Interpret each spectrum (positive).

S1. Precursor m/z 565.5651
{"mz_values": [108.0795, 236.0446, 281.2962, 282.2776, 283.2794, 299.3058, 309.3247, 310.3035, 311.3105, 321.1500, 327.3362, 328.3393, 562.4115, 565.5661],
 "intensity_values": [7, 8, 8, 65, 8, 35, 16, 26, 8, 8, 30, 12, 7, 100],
 "ion": ["C7H10N+", "", "C18H37N2+", "C18H36NO+", "", "C18H39N2O+", "C20H41N2+", "", "", "", "C20H43N2O+", "", "", "C36H73N2O2+ precursor"]}
Interpretation: [M+H]+ of C36H72N2O2; a weak lead is N-[2-(hexadecanoylamino)ethyl]octadecanamide, CCCCCCCCCCCCCCCCCC(=O)NCCNC(=O)CCCCCCCCCCCCCCC or something close to it. This scan alone may not settle the call. (p = 0.69). tR 7.3 min.
Chance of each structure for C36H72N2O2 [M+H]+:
- N-[2-(hexadecanoylamino)ethyl]octadecanamide, CCCCCCCCCCCCCCCCCC(=O)NCCNC(=O)CCCCCCCCCCCCCCC: 69%
- something else: 31%

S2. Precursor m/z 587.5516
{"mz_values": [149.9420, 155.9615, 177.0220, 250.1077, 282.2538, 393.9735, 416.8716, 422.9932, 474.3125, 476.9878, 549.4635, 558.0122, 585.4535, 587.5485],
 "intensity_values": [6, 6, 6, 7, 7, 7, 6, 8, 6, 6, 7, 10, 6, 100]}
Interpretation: Composition C36H72N2NaO2+; not identified further. This ion alone may not settle the call. tR 7.4 min.

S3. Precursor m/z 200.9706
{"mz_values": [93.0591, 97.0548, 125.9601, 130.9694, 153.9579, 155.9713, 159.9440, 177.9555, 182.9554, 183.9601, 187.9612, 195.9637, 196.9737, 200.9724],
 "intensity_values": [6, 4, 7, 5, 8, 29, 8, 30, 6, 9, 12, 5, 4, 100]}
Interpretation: Reads as inorganic or metal-containing ion. This scan alone may not settle the call. (p = 0.78). tR 7.5 min.

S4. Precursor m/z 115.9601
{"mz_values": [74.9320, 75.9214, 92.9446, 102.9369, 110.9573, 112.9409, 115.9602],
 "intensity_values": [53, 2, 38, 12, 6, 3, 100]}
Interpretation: Reads as inorganic or metal-containing ion. (p = 0.80). tR 7.5 min.

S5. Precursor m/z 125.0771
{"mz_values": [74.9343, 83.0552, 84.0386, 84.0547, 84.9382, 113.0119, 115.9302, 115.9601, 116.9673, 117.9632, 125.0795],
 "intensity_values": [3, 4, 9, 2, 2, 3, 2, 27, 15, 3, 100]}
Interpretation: Reads as inorganic or metal-containing ion. (p = 0.80). tR 7.5 min.

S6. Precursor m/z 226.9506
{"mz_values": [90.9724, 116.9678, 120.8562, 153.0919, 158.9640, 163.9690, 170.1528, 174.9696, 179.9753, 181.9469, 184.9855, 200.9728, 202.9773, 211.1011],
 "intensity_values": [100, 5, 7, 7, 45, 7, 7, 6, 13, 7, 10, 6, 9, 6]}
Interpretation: Reads as inorganic or metal-containing ion. (p = 0.80). tR 7.5 min.

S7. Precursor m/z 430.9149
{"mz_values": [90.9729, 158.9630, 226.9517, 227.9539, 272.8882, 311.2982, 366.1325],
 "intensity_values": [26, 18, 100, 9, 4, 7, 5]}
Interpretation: Reads as inorganic or metal-containing ion. (p = 0.80). tR 7.5 min.

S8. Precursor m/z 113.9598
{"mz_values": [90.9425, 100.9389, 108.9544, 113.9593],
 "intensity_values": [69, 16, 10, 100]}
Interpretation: Reads as inorganic or metal-containing ion. (p = 0.80). tR 7.5 min.

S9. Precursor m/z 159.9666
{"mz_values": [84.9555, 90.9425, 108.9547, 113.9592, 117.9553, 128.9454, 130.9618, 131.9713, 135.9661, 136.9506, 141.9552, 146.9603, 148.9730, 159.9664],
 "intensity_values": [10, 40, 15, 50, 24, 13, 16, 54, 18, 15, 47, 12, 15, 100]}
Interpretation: Reads as inorganic or metal-containing ion. This scan alone may not settle the call. (p = 0.78). tR 7.5 min.

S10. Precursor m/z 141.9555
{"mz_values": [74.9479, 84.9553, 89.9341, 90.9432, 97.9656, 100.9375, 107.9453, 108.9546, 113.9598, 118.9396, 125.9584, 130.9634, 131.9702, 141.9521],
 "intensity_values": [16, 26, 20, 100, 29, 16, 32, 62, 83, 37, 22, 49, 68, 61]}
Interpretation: Reads as inorganic or metal-containing ion. (p = 0.80). tR 7.6 min.

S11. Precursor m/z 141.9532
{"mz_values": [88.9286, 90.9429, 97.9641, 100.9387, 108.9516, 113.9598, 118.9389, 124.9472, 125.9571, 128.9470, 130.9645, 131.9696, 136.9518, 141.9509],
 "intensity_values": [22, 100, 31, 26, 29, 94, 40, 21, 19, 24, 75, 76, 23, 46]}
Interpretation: Reads as inorganic or metal-containing ion. (p = 0.80). tR 7.6 min.

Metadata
Sample origin: Homo sapiens
MS platform: maXis
Clinical group: healthy
Material: skin
Study: DrugMetabolism
Keywords: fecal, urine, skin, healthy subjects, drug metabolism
